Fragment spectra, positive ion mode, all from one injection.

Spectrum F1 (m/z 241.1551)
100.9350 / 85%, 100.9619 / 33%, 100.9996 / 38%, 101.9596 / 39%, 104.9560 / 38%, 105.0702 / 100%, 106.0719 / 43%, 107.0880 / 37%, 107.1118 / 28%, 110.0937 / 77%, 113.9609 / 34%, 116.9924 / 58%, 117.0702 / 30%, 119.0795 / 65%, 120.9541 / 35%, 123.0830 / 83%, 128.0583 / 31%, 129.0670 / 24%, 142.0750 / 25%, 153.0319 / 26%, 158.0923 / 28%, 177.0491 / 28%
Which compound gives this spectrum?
Best ion formula, uncertain: C12H21N2O3+. A better scan would help confirm this. Some main peaks are unassigned, so the spectrum may be mixed. It comes off at 1566 s.

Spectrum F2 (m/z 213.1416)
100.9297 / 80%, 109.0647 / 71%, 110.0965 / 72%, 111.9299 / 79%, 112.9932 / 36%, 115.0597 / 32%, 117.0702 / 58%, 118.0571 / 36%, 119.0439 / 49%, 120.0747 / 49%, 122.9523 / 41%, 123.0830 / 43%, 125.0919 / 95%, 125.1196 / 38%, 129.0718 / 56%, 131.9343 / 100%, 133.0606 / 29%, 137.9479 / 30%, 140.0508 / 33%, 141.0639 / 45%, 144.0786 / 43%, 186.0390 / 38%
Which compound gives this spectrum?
By mass alone: 110.0965 C7H12N+. It comes off at 1568 s.

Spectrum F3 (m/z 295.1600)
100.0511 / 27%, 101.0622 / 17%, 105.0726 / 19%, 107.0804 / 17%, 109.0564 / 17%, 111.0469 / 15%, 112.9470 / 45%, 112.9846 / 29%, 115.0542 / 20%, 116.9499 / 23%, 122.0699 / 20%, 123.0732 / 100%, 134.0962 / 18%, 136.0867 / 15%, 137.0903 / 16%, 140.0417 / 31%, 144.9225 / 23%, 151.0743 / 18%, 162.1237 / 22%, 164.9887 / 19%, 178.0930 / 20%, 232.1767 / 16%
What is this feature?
By mass alone: 162.1237 C6H16N3O2+, 134.0962 C9H12N+, 100.0511 C3H6N3O+. It comes off at 1571 s.

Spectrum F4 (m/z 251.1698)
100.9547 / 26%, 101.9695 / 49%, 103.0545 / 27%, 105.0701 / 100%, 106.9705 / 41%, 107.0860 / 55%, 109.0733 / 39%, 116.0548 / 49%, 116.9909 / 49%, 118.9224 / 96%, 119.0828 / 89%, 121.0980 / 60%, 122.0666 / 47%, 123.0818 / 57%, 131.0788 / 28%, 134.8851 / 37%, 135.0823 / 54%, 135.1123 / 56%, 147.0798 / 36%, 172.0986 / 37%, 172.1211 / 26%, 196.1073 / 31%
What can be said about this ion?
No confident match or formula. It comes off at 1583 s.

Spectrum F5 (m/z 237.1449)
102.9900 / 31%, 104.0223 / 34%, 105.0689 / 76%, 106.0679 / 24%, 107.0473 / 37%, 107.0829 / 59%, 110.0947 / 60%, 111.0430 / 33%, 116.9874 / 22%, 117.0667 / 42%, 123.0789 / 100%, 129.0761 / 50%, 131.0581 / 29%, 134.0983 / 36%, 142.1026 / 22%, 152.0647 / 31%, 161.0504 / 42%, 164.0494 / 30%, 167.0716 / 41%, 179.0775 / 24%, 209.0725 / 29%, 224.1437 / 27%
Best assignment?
Unassigned. It comes off at 1590 s.

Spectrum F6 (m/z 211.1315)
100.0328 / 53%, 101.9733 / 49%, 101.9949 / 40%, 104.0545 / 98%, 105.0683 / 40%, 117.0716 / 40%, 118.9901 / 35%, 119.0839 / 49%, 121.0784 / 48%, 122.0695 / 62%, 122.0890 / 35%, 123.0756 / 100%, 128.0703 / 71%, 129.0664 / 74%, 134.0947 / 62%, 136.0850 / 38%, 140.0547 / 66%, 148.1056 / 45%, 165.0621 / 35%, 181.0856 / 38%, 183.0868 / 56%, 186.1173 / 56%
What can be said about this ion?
No confident match or formula. It comes off at 1592 s.

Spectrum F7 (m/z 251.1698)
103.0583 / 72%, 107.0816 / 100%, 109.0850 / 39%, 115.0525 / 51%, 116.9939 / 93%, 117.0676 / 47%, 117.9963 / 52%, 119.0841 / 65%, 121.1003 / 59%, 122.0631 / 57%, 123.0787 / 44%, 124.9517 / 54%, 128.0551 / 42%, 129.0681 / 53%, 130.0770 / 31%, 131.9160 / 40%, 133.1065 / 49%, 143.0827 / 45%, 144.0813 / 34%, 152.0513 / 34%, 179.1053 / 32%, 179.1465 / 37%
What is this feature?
By mass alone: 107.0816 C3H11N2O2+. It comes off at 1593 s.

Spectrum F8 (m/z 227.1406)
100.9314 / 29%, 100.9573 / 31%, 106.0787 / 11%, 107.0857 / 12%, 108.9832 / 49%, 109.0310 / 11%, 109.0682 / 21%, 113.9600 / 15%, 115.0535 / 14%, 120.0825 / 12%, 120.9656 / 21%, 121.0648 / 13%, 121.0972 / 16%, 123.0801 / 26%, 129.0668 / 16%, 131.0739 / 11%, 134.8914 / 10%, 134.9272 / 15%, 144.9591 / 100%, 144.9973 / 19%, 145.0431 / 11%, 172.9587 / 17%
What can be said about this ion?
By mass alone: 121.0972 C4H13N2O2+, 121.0648 C8H9O+, 107.0857 C8H11+. It comes off at 1614 s.

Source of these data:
Listed for the study as a whole: rat, mouse
Mass spectrometer: 6530 QTOF/MS
Preparation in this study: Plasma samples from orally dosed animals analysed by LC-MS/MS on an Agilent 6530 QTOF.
Material: plasma
Time: 2 h
Data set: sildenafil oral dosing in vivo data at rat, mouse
Keywords: sildenafil, in vivo, oral dosing, rat, mouse
